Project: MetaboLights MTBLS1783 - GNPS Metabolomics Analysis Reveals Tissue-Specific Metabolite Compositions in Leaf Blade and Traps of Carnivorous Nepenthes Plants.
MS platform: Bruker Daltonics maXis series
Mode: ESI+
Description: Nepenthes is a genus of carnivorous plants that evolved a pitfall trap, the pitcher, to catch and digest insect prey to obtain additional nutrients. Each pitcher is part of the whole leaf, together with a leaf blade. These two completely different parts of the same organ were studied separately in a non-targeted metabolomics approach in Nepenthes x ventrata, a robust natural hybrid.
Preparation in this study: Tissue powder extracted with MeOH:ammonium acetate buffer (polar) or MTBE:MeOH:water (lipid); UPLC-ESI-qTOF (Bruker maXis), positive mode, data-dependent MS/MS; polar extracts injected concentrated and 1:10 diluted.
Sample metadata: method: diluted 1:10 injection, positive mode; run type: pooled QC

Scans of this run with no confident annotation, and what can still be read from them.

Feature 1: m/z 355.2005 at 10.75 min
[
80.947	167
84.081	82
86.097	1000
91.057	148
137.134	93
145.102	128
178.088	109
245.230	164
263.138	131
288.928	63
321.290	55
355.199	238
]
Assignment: Tentative composition C21H27N2O3+. A better scan would help confirm this. (p = 0.77).
Peak formulas, by exact mass: 84.081: C5H10N+ | 86.097: C5H12N+ | 145.102: C11H13+ | 263.138: C14H19N2O3+ (C7H8 lost) | 355.199: C21H27N2O3+ (precursor)

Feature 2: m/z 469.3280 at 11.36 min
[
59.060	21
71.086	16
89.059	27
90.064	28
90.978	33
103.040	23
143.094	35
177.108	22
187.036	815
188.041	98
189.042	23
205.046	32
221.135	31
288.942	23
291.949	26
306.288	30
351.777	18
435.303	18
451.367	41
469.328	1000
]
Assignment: Tentative composition C28H46NaO4+. This ion alone may not settle the call. (p = 0.89).
Peak formulas, by exact mass: 90.978: C3NaO2+ | 187.036: C9H8NaO3+ | 469.328: C28H46NaO4+ (precursor)

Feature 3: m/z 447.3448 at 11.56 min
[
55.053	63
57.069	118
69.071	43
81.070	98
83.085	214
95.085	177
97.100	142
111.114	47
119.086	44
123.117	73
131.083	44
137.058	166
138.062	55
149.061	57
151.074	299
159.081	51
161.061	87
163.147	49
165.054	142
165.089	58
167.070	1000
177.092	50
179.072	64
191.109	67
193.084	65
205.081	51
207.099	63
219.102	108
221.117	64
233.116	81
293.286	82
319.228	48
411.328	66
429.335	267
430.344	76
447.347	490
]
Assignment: Composition C28H47O4+; not identified further. A better scan would help confirm this. (p = 0.96).
Peak formulas, by exact mass: 55.053: C4H7+ | 57.069: C4H9+ | 69.071: C5H9+ | 81.070: C6H9+ | 83.085: C6H11+ | 95.085: C7H11+ | 97.100: C7H13+ | 119.086: C9H11+ | 123.117: C9H15+ | 159.081: C11H11O+ | 165.054: C9H9O3+ | 167.070: C9H11O3+ | 219.102: C13H15O3+ | 221.117: C13H17O3+ | 319.228: C20H31O3+ | 429.335: C28H45O3+ (H2O lost) | 447.347: C28H47O4+ (precursor)

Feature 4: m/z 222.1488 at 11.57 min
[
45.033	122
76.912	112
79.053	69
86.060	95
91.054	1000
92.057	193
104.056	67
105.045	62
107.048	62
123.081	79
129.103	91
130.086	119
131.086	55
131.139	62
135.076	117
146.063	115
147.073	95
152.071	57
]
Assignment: Tentative composition C13H20NO2+. (p = 0.60).
Peak formulas, by exact mass: 45.033: C2H5O+ | 86.060: C4H8NO+ | 91.054: C7H7+ | 123.081: C8H11O+ (C5H9NO lost) | 130.086: C6H12NO2+ (C7H8 lost) | 131.086: C10H11+ (C3H9NO2 lost) | 152.071: C8H10NO2+ (C5H10 lost)

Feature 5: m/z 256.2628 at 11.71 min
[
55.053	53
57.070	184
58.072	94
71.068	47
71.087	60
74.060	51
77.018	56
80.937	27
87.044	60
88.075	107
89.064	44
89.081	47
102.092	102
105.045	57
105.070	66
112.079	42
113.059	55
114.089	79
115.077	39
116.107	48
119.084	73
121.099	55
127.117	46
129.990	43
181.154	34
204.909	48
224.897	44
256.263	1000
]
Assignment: C16H34NO+; most likely C16H33NO as [M+H]+. No structure assigned.

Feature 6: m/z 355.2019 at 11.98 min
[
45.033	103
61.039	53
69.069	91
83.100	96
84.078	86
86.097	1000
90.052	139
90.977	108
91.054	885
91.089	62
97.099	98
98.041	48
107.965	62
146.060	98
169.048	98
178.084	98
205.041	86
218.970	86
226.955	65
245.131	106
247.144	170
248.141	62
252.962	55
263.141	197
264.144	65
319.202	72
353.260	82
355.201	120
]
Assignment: Tentative composition C21H27N2O3+. A better scan would help confirm this. (p = 0.87).
Peak formulas, by exact mass: 45.033: C2H5O+ | 86.097: C5H12N+ | 91.054: C7H7+ | 146.060: C9H8NO+ | 247.144: C14H19N2O2+ | 355.201: C21H27N2O3+ (precursor)

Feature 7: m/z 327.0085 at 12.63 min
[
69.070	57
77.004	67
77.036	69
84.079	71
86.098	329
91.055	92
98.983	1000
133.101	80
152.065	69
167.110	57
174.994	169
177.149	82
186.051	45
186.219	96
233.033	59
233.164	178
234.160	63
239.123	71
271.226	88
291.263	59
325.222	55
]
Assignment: By mass alone: 91.055 C7H7+, 69.070 C5H9+.

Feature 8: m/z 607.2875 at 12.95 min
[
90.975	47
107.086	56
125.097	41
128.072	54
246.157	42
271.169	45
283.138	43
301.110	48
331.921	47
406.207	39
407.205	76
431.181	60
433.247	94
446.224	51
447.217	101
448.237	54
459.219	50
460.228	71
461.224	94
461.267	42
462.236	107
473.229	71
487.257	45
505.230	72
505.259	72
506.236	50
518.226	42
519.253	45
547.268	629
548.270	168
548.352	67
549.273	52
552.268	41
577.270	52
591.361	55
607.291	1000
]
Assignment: Tentative composition C36H39N4O5+. A better scan would help confirm this. (p = 0.79).
Peak formulas, by exact mass: 107.086: C8H11+ | 271.169: C18H23O2+ | 431.181: C34H23+ | 433.247: C27H33N2O3+ | 448.237: C30H30N3O+ | 459.219: C30H27N4O+ | 460.228: C32H30NO2+ | 461.224: C31H29N2O2+ | 473.229: C28H31N3O4+• | 505.259: C32H33N4O2+ | 547.268: C34H35N4O3+ (C2H4O2 lost) | 607.291: C36H39N4O5+ (precursor)

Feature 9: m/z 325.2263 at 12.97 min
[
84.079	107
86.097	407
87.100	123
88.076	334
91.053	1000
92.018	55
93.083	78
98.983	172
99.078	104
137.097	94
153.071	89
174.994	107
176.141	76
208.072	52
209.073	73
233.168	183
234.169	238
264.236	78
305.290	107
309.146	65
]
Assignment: [M]+ of C21H29N2O, probably Denatonium, CC[N+](CC)(CC(=O)Nc1c(C)cccc1C)Cc1ccccc1. A better scan would help confirm this. (p = 0.80).
Peak formulas, by exact mass: 86.097: C5H12N+ | 88.076: C4H10NO+ | 91.053: C7H7+ benzyl/tropylium | 137.097: C9H13O+
Chance of each structure for C21H29N2O [M]+: Denatonium, CC[N+](CC)(CC(=O)Nc1c(C)cccc1C)Cc1ccccc1 (0.80) | not listed (0.20)

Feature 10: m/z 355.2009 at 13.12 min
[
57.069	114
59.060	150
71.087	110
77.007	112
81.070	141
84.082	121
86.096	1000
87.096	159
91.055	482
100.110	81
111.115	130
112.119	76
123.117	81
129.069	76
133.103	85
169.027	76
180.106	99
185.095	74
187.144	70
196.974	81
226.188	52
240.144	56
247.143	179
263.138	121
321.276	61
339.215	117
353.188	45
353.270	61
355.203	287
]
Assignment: Tentative composition C21H27N2O3+. (p = 0.81).
Peak formulas, by exact mass: 57.069: C4H9+ | 59.060: C2H7N2+ | 81.070: C6H9+ | 86.096: C5H12N+ | 91.055: C7H7+ | 123.117: C9H15+ | 187.144: C9H19N2O2+ | 263.138: C14H19N2O3+ (C7H8 lost) | 355.203: C21H27N2O3+ (precursor)

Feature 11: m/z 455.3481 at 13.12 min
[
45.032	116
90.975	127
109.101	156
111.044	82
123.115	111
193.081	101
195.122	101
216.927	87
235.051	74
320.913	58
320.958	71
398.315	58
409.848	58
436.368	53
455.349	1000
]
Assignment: Tentative composition C28H48NaO3+. This ion alone may not settle the call.

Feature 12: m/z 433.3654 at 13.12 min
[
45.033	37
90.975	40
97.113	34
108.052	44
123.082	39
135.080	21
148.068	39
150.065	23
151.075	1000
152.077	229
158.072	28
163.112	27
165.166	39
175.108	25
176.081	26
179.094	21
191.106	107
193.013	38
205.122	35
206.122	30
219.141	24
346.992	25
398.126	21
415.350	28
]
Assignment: Tentative composition C28H49O3+. A better scan would help confirm this. (p = 0.77).
Peak formulas, by exact mass: 151.075: C9H11O2+ | 191.106: C12H15O2+
Chance of each structure for C28H48O3 [M+H]+: 13'-Hydroxy-gamma-tocopherol, Cc1c(O)cc2c(c1C)OC(C)(CCCC(C)CCCC(C)CCCC(C)CO)CC2 (0.15) | not listed (0.85)

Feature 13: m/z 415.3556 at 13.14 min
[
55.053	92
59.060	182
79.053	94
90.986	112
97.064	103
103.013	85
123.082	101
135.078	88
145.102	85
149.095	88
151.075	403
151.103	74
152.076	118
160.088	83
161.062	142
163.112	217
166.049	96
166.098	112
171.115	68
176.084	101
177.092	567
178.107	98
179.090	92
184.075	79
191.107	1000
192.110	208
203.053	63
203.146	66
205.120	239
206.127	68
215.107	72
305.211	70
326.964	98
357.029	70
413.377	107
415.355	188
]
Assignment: Tentative composition C28H47O2+. (p = 0.86).
Peak formulas, by exact mass: 145.102: C11H13+ | 151.075: C9H11O2+ | 163.112: C11H15O+ | 176.084: C11H12O2+• | 177.092: C11H13O2+ | 191.107: C12H15O2+ | 415.355: C28H47O2+ (precursor)
Chance of each structure for C28H46O2 [M+H]+: CC(C)=CCCC(C)CCCC(C)CCCC1(C)CCc2cc(O)c(C)c(C)c2O1 (0.10) | CC(=CCCC1(C)CCc2cc(O)c(C)c(C)c2O1)CCCC(C)CCCC(C)C (0.09) | CC(=CCCC(C)CCCC1(C)CCc2cc(O)c(C)c(C)c2O1)CCCC(C)C (0.09) | CC(C)=CCCC(C)CCCC(C)CCCC1(C)CCc2c(C)c(O)cc(C)c2O1 (0.06) | CC(=CCC1=CC(=O)C(C)=C(C)C1=O)CCCC(C)CCCC(C)CCCC(C)C (0.06) | not listed (0.60)

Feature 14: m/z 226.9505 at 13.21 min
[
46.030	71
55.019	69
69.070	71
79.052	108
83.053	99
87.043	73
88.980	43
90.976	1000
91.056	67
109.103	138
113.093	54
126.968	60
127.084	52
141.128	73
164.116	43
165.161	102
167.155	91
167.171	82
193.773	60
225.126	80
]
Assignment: Not annotated.

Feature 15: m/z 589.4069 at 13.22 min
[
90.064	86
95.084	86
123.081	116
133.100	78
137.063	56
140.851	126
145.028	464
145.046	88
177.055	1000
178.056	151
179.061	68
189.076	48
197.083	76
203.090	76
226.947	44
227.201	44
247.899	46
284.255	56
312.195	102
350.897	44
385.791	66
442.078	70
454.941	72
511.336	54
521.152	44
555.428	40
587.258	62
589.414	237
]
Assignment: Tentative composition C35H57O7+. (p = 0.59).
Peak formulas, by exact mass: 123.081: C8H11O+ | 133.100: C10H13+ | 145.028: C9H5O2+ | 177.055: C10H9O3+ | 189.076: C8H13O5+ | 227.201: C14H27O2+ | 589.414: C35H57O7+ (precursor)
